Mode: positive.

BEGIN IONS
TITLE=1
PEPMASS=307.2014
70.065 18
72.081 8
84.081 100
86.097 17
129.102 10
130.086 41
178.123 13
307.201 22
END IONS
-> Ion formula probably C17H27N2O3+. This spectrum alone may not be enough to confirm it. (p = 0.67). RT 117 s.
Peak assignments: 70.065 C4H8N+ | 72.081 C4H10N+ | 84.081 C5H10N+ | 86.097 C5H12N+ | 129.102 C6H13N2O+ | 130.086 C6H12NO2+ | 178.123 C11H16NO+ | 307.201 C17H27N2O3+ (precursor)

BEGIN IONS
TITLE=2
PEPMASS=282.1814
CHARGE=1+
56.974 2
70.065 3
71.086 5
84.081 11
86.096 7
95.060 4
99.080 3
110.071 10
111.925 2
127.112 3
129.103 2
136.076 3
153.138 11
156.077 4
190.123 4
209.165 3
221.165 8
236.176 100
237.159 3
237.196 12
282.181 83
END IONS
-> [M+H]+ of C14H23N3O3; probably 3-(1H-imidazol-5-yl)-2-(octanoylamino)propanoic acid, CCCCCCCC(=O)NC(Cc1cnc[nH]1)C(=O)O or a near isomer. Class: Carboxylic acids and derivatives. (p = 0.73). RT 118 s.
Structure candidates for C14H23N3O3 [M+H]+, most likely first: 3-(1H-imidazol-5-yl)-2-(octanoylamino)propanoic acid, CCCCCCCC(=O)NC(Cc1cnc[nH]1)C(=O)O, p=0.10 | other, p=0.90
Peak assignments: 71.086 C5H11+ | 84.081 C5H10N+ | 86.096 C5H12N+ | 110.071 C5H8N3+ | 153.138 C9H17N2+ | 190.123 C12H16NO+ (C2H8N2O2 lost) | 221.165 C13H21N2O+ (CH3NO2 lost) | 236.176 C13H22N3O+ (CH2O2 lost) | 282.181 C14H24N3O3+ (precursor)

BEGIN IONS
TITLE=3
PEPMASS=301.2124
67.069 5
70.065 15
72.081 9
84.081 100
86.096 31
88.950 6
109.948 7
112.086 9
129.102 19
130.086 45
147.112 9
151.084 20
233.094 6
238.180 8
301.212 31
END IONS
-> Ion formula probably C15H29N2O4+. Class: Carboxylic acids and derivatives. (p = 0.73). RT 119 s.
Structure candidates for C15H28N2O4 [M+H]+, most likely first: 6-amino-2-(8-oxononanoylamino)hexanoic acid, CC(=O)CCCCCCC(=O)NC(CCCCN)C(=O)O, p=0.09 | 6-amino-2-(9-oxononanoylamino)hexanoic acid, NCCCCC(NC(=O)CCCCCCCC=O)C(=O)O, p=0.09 | other, p=0.82
Peak assignments: 70.065 C4H8N+ | 72.081 C4H10N+ | 84.081 C5H10N+ | 86.096 C5H12N+ | 129.102 C6H13N2O+ | 130.086 C6H12NO2+ | 147.112 C6H15N2O2+ | 238.180 C14H24NO2+ (CH5NO2 lost) | 301.212 C15H29N2O4+ (precursor)

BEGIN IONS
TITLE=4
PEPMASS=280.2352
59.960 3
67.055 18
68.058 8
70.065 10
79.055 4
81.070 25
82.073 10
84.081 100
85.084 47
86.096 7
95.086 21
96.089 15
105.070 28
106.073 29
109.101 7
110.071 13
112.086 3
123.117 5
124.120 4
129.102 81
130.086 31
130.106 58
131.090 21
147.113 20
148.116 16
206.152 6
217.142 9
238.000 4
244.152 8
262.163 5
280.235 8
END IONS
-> Low-mass fragments fit 147.113 C6H15N2O2+, 129.102 C6H13N2O+, 86.096 C5H12N+, 84.081 C5H10N+, 70.065 C4H8N+, 67.055 C5H7+. Possible markers: 84.081 (lysine or pipecolate immonium). RT 120 s.

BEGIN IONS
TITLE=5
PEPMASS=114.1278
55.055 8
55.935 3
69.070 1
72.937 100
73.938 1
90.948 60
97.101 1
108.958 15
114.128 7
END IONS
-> Ion formula probably C7H16N+. Some main peaks are unassigned, so the spectrum may be mixed. RT 121 s.

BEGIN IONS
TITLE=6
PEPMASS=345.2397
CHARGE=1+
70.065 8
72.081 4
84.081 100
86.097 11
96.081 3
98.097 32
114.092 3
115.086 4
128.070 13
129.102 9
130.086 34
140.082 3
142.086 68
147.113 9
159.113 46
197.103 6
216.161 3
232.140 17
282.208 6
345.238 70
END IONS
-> Low-mass fragments fit 159.113 C7H15N2O2+, 147.113 C6H15N2O2+, 142.086 C7H12NO2+, 130.086 C6H12NO2+, 129.102 C6H13N2O+, 128.070 C6H10NO2+, 98.097 C6H12N+, 86.097 C5H12N+, 84.081 C5H10N+, 70.065 C4H8N+. Possible markers: 84.081 (lysine or pipecolate immonium). RT 128 s.

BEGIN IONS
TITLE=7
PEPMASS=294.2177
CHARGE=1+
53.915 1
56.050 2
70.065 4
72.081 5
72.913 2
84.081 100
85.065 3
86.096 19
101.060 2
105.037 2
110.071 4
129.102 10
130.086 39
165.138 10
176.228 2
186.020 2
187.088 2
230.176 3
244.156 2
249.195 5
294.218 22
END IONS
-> Ion formula probably C16H28N3O2+. (p = 0.60). RT 128 s.
Peak assignments: 72.081 C4H10N+ | 84.081 C5H10N+ | 86.096 C5H12N+ | 110.071 C5H8N3+ | 129.102 C6H13N2O+ | 130.086 C6H12NO2+ | 165.138 C10H17N2+ | 249.195 C15H25N2O+ (CH3NO lost) | 294.218 C16H28N3O2+ (precursor)

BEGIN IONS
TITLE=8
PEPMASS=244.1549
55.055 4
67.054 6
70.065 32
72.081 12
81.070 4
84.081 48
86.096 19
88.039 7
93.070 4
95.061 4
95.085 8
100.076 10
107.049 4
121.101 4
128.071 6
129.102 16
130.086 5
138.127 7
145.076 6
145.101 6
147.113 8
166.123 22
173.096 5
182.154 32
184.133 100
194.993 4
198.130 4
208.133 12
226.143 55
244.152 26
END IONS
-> Ion formula probably C12H22NO4+. (p = 0.88). RT 131 s.
Peak assignments: 55.055 C4H7+ | 67.054 C5H7+ | 70.065 C4H8N+ | 72.081 C4H10N+ | 81.070 C6H9+ | 84.081 C5H10N+ | 86.096 C5H12N+ | 88.039 C3H6NO2+ | 93.070 C7H9+ | 95.085 C7H11+ | 100.076 C5H10NO+ | 128.071 C6H10NO2+ | 130.086 C6H12NO2+ | 138.127 C9H16N+ | 145.101 C11H13+ (CH9NO4 lost) | 166.123 C10H16NO+ (C2H6O3 lost) | 173.096 C12H13O+ (H9NO3 lost) | 182.154 C11H20NO+ (CH2O3 lost) | 184.133 C10H18NO2+ (C2H4O2 lost) | 208.133 C12H18NO2+ (2 H2O lost) | 226.143 C12H20NO3+ (H2O lost) | 244.152 C12H22NO4+ (precursor)

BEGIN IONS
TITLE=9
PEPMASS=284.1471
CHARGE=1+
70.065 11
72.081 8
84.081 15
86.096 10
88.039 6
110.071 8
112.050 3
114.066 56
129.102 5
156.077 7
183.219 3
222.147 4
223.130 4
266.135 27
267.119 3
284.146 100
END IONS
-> Ion formula probably C12H23NNaO5+. This ion alone may not settle the call. (p = 0.75). RT 132 s.
Peak assignments: 70.065 C4H8N+ | 72.081 C4H10N+ | 84.081 C5H10N+ | 86.096 C5H12N+ | 88.039 C3H6NO2+ | 222.147 C11H21NNaO2+ (CH2O3 lost) | 223.130 C11H20NaO3+ (CH3NO2 lost) | 266.135 C12H21NNaO4+ (H2O lost) | 284.146 C12H23NNaO5+ (precursor)

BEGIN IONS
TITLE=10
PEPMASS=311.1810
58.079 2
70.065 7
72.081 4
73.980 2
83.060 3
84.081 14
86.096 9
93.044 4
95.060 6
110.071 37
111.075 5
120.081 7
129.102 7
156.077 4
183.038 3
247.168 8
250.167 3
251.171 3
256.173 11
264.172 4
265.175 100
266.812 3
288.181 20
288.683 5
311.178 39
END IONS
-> Losses from the precursor: CH2O2 to 265.175. Low-mass fragments fit 129.102 C6H13N2O+, 110.071 C5H8N3+, 95.060 C5H7N2+, 86.096 C5H12N+, 84.081 C5H10N+, 70.065 C4H8N+. Possible markers: 110.071 (histidine immonium). RT 134 s.

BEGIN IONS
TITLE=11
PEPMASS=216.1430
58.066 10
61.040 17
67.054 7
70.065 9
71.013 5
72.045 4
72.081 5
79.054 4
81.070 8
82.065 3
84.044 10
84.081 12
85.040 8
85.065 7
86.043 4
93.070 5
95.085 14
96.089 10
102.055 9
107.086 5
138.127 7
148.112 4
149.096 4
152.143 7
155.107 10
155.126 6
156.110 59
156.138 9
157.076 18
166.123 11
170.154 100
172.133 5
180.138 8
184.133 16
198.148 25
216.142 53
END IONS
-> Low-mass fragments fit 170.154 C10H20NO+, 152.143 C10H18N+, 138.127 C9H16N+, 95.085 C7H11+, 85.065 C5H9O+, 84.081 C5H10N+, 84.044 C4H6NO+, 81.070 C6H9+, 72.081 C4H10N+, 70.065 C4H8N+, 67.054 C5H7+, 58.066 C3H8N+. RT 137 s.

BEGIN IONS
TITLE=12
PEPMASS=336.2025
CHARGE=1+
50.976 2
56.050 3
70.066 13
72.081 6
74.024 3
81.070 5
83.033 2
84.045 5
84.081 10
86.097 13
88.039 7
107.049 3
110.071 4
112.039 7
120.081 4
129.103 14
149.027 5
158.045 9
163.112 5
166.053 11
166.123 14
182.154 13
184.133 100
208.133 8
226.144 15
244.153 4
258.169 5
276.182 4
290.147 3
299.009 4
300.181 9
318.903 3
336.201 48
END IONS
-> Low-mass fragments fit 129.103 C6H13N2O+, 112.039 C5H6NO2+, 88.039 C3H6NO2+, 86.097 C5H12N+, 84.081 C5H10N+, 72.081 C4H10N+, 70.066 C4H8N+. RT 137 s.

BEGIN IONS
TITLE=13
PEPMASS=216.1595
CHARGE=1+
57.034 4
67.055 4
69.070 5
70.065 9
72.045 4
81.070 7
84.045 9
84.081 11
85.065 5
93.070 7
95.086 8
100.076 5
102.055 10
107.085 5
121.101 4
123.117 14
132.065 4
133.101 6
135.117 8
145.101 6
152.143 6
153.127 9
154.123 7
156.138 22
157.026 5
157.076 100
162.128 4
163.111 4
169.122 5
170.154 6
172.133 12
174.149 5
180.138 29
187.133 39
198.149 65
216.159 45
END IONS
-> The ion is C11H22NO3+. (p = 0.99). RT 143 s.
Peak assignments: 67.055 C5H7+ | 69.070 C5H9+ | 70.065 C4H8N+ | 72.045 C3H6NO+ | 81.070 C6H9+ | 84.045 C4H6NO+ | 84.081 C5H10N+ | 85.065 C5H9O+ | 93.070 C7H9+ | 95.086 C7H11+ | 100.076 C5H10NO+ | 102.055 C4H8NO2+ | 107.085 C8H11+ | 123.117 C9H15+ (C2H7NO3 lost) | 132.065 C5H10NO3+ (C6H12 lost) | 135.117 C10H15+ (CH7NO3 lost) | 145.101 C11H13+ (H9NO3 lost) | 152.143 C10H18N+ (CH2O2 + H2O lost) | 153.127 C10H17O+ (CH5NO2 lost) | 154.123 C9H16NO+ (C2H6O2 lost) | 156.138 C9H18NO+ (C2H4O2 lost) | 162.128 C11H16N+ (3 H2O lost) | 163.111 C11H15O+ (2 H2O + NH3 lost) | 169.122 C10H17O2+ (CH5NO lost) | 170.154 C10H20NO+ (CH2O2 lost) | 172.133 C9H18NO2+ (C2H4O lost) | 174.149 C9H20NO2+ (C2H2O lost) | 180.138 C11H18NO+ (2 H2O lost) | 187.133 C10H19O3+ (CH3N lost) | 198.149 C11H20NO2+ (H2O lost) | 216.159 C11H22NO3+ (precursor)

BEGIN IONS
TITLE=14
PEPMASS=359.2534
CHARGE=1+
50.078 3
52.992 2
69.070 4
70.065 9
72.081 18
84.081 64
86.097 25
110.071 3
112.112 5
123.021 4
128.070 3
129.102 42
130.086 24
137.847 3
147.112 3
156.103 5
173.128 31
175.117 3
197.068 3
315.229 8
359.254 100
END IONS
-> Low-mass fragments fit 173.128 C8H17N2O2+, 130.086 C6H12NO2+, 129.102 C6H13N2O+, 128.070 C6H10NO2+, 112.112 C7H14N+, 86.097 C5H12N+, 84.081 C5H10N+, 72.081 C4H10N+, 70.065 C4H8N+, 69.070 C5H9+. Possible markers: 86.097 (leucine or isoleucine immonium), 84.081 (lysine or pipecolate immonium). Candidate ion formulas, none certain: C18H35N2O5+ 0.24. RT 145 s.

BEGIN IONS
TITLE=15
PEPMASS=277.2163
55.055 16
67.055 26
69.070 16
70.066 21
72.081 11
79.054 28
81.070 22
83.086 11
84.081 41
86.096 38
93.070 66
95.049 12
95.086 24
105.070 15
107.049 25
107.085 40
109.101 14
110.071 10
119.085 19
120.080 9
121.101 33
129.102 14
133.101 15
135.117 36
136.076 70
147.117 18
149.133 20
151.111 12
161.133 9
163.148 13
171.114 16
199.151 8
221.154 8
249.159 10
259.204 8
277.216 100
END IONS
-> Losses from the precursor: C4H8 to 221.154. Low-mass fragments fit 163.148 C12H19+, 161.133 C12H17+, 151.111 C10H15O+, 149.133 C11H17+, 147.117 C11H15+, 135.117 C10H15+, 119.085 C9H11+, 109.101 C8H13+, 107.085 C8H11+, 107.049 C7H7O+, 105.070 C8H9+, 95.086 C7H11+, 95.049 C6H7O+, 93.070 C7H9+, 86.096 C5H12N+, 84.081 C5H10N+, 83.086 C6H11+, 81.070 C6H9+, 79.054 C6H7+, 72.081 C4H10N+, 70.066 C4H8N+, 69.070 C5H9+, 67.055 C5H7+, 55.055 C4H7+. Possible markers: 86.096 (leucine or isoleucine immonium), 84.081 (lysine or pipecolate immonium), 70.066 (proline immonium). RT 145 s.

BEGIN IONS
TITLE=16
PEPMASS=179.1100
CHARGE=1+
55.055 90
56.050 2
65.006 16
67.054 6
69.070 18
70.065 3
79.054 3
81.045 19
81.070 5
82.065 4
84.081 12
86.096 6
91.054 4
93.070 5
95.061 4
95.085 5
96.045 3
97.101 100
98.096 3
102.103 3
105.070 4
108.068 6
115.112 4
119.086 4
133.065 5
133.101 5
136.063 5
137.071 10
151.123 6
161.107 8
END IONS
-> No annotation. RT 151 s.

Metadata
Source given for the study: environmental samples
MS platform: Q Exactive
Preparation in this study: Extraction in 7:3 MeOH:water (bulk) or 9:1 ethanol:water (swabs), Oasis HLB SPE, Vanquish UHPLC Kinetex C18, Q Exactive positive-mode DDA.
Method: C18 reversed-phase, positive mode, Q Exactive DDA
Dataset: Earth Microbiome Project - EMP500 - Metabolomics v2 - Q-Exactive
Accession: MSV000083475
